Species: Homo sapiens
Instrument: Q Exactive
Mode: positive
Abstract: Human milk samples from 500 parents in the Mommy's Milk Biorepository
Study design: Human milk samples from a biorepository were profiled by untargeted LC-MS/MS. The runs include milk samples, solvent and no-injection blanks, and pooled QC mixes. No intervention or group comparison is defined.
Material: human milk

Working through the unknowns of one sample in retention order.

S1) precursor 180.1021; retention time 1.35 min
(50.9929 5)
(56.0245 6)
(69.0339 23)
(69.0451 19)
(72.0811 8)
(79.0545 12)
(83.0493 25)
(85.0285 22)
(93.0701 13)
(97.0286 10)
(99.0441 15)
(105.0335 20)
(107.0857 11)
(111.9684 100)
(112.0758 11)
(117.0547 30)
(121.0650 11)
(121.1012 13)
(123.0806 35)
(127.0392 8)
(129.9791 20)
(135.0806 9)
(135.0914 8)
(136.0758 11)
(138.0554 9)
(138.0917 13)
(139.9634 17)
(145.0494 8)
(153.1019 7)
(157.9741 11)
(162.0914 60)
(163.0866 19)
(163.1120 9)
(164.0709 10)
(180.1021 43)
The ion is C10H14NO2+.
Peak assignments: 69.0339 C4H5O+; 72.0811 C4H10N+; 79.0545 C6H7+; 83.0493 C5H7O+; 85.0285 C4H5O2+; 93.0701 C7H9+; 97.0286 C5H5O2+; 99.0441 C5H7O2+; 105.0335 C7H5O+; 107.0857 C8H11+; 112.0758 C6H10NO+; 121.0650 C8H9O+; 121.1012 C9H13+; 123.0806 C8H11O+; 135.0806 C9H11O+; 136.0758 C8H10NO+; 138.0554 C7H8NO2+; 138.0917 C8H12NO+; 162.0914 C10H12NO+; 164.0709 C9H10NO2+; 180.1021 C10H14NO2+ (precursor)

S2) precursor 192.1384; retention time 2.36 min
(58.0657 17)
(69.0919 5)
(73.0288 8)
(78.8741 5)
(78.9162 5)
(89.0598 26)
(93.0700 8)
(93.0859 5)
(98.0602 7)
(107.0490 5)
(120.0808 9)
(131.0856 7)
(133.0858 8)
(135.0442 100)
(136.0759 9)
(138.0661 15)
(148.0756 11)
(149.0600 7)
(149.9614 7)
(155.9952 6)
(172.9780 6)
Small ions: 148.0756 C9H10NO+, 136.0759 C8H10NO+, 131.0856 C10H11+, 120.0808 C8H10N+, 107.0490 C7H7O+, 98.0602 C5H8NO+, 93.0700 C7H9+, 58.0657 C3H8N+.

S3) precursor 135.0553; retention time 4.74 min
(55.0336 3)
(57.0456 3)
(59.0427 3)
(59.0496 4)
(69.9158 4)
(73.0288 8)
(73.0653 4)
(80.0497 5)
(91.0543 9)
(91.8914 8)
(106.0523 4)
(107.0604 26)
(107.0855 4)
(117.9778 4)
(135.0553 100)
The ion is C7H7N2O+.

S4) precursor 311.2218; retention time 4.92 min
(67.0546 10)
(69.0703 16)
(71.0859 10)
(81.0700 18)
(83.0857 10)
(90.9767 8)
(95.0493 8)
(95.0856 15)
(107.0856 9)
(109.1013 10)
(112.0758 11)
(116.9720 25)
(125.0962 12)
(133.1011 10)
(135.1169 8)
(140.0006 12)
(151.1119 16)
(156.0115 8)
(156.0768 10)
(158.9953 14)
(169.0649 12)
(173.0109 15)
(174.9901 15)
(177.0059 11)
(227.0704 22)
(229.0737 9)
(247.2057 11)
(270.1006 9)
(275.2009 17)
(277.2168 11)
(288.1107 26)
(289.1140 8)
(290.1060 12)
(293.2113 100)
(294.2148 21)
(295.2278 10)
Best ion formula, uncertain: C18H31O4+.
Peak assignments: 67.0546 C5H7+; 69.0703 C5H9+; 71.0859 C5H11+; 81.0700 C6H9+; 83.0857 C6H11+; 95.0493 C6H7O+; 95.0856 C7H11+; 107.0856 C8H11+; 109.1013 C8H13+; 125.0962 C8H13O+; 133.1011 C10H13+; 135.1169 C10H15+; 151.1119 C10H15O+; 247.2057 C17H27O+; 275.2009 C18H27O2+; 293.2113 C18H29O3+

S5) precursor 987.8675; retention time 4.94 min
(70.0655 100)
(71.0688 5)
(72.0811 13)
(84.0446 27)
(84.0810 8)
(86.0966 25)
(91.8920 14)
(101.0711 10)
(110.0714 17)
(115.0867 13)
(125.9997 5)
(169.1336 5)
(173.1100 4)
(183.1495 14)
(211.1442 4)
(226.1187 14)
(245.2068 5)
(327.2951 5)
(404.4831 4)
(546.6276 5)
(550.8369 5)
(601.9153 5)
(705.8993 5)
Small ions: 169.1336 C9H17N2O+, 115.0867 C5H11N2O+, 110.0714 C5H8N3+, 101.0711 C4H9N2O+, 86.0966 C5H12N+, 84.0810 C5H10N+, 84.0446 C4H6NO+, 72.0811 C4H10N+, 70.0655 C4H8N+. Commonly read as 110.0714 (histidine immonium), 86.0966 (leucine or isoleucine immonium), 84.0446 (glutamate or glutamine fragment), though other structures fit.

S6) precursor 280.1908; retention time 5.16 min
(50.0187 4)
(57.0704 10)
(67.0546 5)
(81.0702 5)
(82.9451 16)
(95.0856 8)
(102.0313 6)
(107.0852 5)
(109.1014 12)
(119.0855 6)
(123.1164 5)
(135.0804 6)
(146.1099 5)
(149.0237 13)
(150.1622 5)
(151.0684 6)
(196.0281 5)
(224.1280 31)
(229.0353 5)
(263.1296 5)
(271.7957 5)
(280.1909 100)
Best ion formula, uncertain: C16H26NO3+.
Peak assignments: 57.0704 C4H9+; 67.0546 C5H7+; 81.0702 C6H9+; 95.0856 C7H11+; 107.0852 C8H11+; 109.1014 C8H13+; 119.0855 C9H11+; 123.1164 C9H15+; 135.0804 C9H11O+; 146.1099 C11H14+•; 149.0237 C8H5O3+; 224.1280 C12H18NO3+; 280.1909 C16H26NO3+ (precursor)

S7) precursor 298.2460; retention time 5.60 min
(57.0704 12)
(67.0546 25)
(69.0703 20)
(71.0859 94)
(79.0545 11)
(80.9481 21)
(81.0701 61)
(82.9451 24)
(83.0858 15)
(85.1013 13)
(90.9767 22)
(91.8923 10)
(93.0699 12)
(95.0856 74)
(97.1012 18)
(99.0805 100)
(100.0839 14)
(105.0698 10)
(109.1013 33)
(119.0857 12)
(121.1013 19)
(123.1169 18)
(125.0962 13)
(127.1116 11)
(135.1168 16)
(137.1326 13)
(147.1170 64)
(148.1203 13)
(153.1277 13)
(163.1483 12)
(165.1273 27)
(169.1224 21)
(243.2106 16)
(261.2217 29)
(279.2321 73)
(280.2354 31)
The ion is C18H33O3+. The selected precursor is its M+1 isotope peak.

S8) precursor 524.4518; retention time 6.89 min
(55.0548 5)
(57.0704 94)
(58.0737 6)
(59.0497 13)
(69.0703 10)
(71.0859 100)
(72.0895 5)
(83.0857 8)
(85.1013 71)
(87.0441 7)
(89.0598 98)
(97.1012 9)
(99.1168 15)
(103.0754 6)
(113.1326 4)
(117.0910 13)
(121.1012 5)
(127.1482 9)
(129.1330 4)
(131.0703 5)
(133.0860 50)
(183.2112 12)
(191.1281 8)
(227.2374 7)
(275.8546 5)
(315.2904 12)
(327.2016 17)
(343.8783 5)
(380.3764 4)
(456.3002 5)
Tentatively CCCCCCCCCCCCCCCCOCCOCCOCCOCCOCCOCCO or a related isomer (C28H58O7, [M+NH4]+). Likely class: Organooxygen compounds.
Structure candidates for C28H58O7 [M+NH4]+, most likely first: CCCCCCCCCCCCCCCCOCCOCCOCCOCCOCCOCCO 0.63; something else 0.37
Peak assignments: 55.0548 C4H7+; 57.0704 C4H9+; 59.0497 C3H7O+; 69.0703 C5H9+; 71.0859 C5H11+; 83.0857 C6H11+; 85.1013 C6H13+; 87.0441 C4H7O2+; 97.1012 C7H13+; 99.1168 C7H15+; 103.0754 C5H11O2+; 113.1326 C8H17+; 117.0910 C6H13O2+; 121.1012 C9H13+; 127.1482 C9H19+; 131.0703 C6H11O3+; 183.2112 C13H27+; 191.1281 C9H19O4+; 227.2374 C15H31O+

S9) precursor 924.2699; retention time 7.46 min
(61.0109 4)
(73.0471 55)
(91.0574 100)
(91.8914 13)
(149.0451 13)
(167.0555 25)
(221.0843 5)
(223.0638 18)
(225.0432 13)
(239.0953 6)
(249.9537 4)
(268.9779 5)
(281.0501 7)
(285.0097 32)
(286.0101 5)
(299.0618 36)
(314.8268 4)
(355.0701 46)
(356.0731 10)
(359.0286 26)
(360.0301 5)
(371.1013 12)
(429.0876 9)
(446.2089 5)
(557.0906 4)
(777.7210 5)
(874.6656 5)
Reads as siloxane background ion.

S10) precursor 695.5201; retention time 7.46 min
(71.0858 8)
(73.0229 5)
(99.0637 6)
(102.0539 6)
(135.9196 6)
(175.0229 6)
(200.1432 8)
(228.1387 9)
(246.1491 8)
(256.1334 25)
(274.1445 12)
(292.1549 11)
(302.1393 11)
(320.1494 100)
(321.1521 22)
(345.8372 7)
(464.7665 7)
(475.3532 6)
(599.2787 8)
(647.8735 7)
Small ions: 71.0858 C5H11+. Candidate ion formulas, none certain: C39H71N2O8+ (66% of fragment height).

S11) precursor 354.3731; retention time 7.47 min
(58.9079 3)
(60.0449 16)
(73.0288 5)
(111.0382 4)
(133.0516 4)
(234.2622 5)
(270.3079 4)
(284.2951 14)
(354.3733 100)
Best ion formula, uncertain: C23H48NO+. A better scan would help confirm this.
Peak assignments: 60.0449 C2H6NO+; 284.2951 C18H38NO+; 354.3733 C23H48NO+ (precursor)

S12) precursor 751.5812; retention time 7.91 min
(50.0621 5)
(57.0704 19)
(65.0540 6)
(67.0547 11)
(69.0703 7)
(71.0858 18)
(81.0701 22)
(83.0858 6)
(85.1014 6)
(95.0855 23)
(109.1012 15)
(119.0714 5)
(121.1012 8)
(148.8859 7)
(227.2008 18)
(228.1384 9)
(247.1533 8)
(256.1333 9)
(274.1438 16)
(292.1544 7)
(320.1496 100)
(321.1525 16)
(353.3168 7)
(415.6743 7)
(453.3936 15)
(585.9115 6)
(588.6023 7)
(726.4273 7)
Small ions: 121.1012 C9H13+, 109.1012 C8H13+, 95.0855 C7H11+, 85.1014 C6H13+, 83.0858 C6H11+, 81.0701 C6H9+, 71.0858 C5H11+, 69.0703 C5H9+, 67.0547 C5H7+.

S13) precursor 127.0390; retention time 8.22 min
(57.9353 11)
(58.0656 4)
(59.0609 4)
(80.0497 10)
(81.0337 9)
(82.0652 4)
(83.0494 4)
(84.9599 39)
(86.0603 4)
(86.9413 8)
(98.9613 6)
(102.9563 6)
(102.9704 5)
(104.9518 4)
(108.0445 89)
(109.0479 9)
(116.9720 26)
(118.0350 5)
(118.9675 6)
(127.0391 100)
The ion is C6H7O3+.
